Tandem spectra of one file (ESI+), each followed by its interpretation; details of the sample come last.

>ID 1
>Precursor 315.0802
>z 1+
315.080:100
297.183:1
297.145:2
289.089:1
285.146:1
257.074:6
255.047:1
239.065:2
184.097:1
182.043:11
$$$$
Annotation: Tentatively EDTA, O=C(O)CN(CCN(CC(=O)O)CC(=O)O)CC(=O)O (C10H16N2O8, [M+Na]+). Confidence 0.61. Eluted at 0.5 min.
Structure candidates for C10H16N2O8 [M+Na]+, most likely first: EDTA, O=C(O)CN(CCN(CC(=O)O)CC(=O)O)CC(=O)O 61% | C=COON(CCN(CC(=O)O)CC(=O)O)OOC=C 4% | none of these 35%
Fragment ions: 182.043: C6H9NNaO4+ (C4H7NO4 lost) | 184.097: C9H14NO3+ (CH2NNaO5 lost) | 239.065: C8H12N2NaO5+ (C2H4O3 lost) | 255.047: C9H12NaO7+ (CH4N2O lost) | 257.074: C8H14N2NaO6+ (C2H2O2 lost) | 315.080: C10H16N2NaO8+ precursor

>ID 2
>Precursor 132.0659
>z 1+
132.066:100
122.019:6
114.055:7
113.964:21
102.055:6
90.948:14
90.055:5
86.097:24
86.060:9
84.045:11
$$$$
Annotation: Composition C5H10NO3+; not identified further. Possibly formed in the source. Eluted at 0.5 min.

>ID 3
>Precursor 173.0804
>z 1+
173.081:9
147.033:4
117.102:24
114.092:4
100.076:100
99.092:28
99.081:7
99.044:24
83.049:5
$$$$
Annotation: Composition C8H13O4+; not identified further. Some main peaks are unassigned, so the spectrum may be mixed. Eluted at 0.5 min.

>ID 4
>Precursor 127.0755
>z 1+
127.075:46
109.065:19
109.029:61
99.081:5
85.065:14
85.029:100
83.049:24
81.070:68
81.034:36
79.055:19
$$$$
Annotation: Ion C7H11O2+, likely [M+H]+ of C7H10O2; structure open. Confidence 0.80. Eluted at 0.6 min.
Structure candidates for C7H10O2 [M+H]+, most likely first: 2-oxohept-3-enal, CCCC=CC(=O)C=O 4% | 5-propylfuran-3-one, CCCC1=CC(=O)CO1 4% | 2-propylbut-2-enedial, CCCC(C=O)=CC=O 4% | 4-oxohept-2-enal, CCCC(=O)C=CC=O 4% | none of these 84%
Fragment ions: 79.055: C6H7+ (CH4O2 lost) | 81.034: C5H5O+ (C2H6O lost) | 81.070: C6H9+ (CH2O2 lost) | 83.049: C5H7O+ (C2H4O lost) | 85.029: C4H5O2+ (C3H6 lost) | 85.065: C5H9O+ (C2H2O lost) | 99.081: C6H11O+ (CO lost) | 109.065: C7H9O+ (H2O lost) | 127.075: C7H11O2+ precursor

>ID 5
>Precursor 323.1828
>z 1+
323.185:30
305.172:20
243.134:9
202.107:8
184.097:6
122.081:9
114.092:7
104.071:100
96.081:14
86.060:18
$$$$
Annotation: Tentative formulas, best first: C13H27N2O7+ (score 0.65, explains 85%); C14H31N2O2S2+ (score 0.10, explains 56%). If right, neutral C13H26N2O7, [M+H]+. Under C13H27N2O7+: main product ions: 305.172 C13H25N2O6+, 243.134 C11H19N2O4+, 202.107 C9H16NO4+, 122.081 C4H12NO3+, 114.092 C6H12NO+, 104.071 C4H10NO2+, 96.081 C6H10N+, 86.060 C4H8NO+. Precursor loses H2O to 305.172. Eluted at 0.6 min.

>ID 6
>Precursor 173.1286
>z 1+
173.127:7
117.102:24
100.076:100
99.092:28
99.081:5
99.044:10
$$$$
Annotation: Tentatively N-[2-(propanoylamino)ethyl]propanamide, CCC(=O)NCCNC(=O)CC (C8H16N2O2, [M+H]+). Confidence 0.52. Eluted at 0.6 min.
Structure candidates for C8H16N2O2 [M+H]+, most likely first: N-[2-(propanoylamino)ethyl]propanamide, CCC(=O)NCCNC(=O)CC 52% | none of these 48%
Fragment ions: 99.044: C5H7O2+ (C3H10N2 lost) | 99.081: C6H11O+ (C2H6N2O lost) | 99.092: C5H11N2+ (C3H6O2 lost) | 100.076: C5H10NO+ (C3H7NO lost) | 117.102: C5H13N2O+ (C3H4O lost) | 173.127: C8H17N2O2+ precursor

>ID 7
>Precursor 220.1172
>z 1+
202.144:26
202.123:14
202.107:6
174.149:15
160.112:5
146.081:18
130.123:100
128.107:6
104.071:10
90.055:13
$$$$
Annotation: Tentatively pantothenic acid, CC(C)(CO)C(O)C(=O)NCCC(=O)O (C9H17NO5, [M+H]+). Confidence 0.65. Eluted at 0.6 min.
Structure candidates for C9H17NO5 [M+H]+, most likely first: pantothenic acid, CC(C)(CO)C(O)C(=O)NCCC(=O)O 65% | none of these 35%
Fragment ions: 90.055: C3H8NO2+ (C6H10O3 lost) | 104.071: C4H10NO2+ (C5H8O3 lost) | 128.107: C7H14NO+ (C2H4O4 lost) | 130.123: C7H16NO+ (C2H2O4 lost) | 146.081: C6H12NO3+ (C3H6O2 lost)

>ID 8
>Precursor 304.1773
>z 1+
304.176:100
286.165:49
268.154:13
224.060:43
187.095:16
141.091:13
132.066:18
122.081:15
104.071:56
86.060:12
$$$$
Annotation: Ion C14H26NO6+, likely [M+H]+ of C14H25NO6; structure open. This scan alone may not settle the call. Confidence 0.72. Eluted at 0.6 min.
Fragment ions: 86.060: C4H8NO+ | 104.071: C4H10NO2+ | 122.081: C4H12NO3+ (C10H14O3 lost) | 132.066: C5H10NO3+ (C9H16O3 lost) | 141.091: C8H13O2+ (C6H13NO4 lost) | 268.154: C14H22NO4+ (2 H2O lost) | 286.165: C14H24NO5+ (H2O lost) | 304.176: C14H26NO6+ precursor

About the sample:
Species named by the depositors: Homo sapiens
Mass spectrometer: Q Exactive
Preparation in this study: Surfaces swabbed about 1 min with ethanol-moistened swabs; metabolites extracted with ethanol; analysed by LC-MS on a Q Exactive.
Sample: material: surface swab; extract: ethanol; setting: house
Data set: Homechem LCMS data
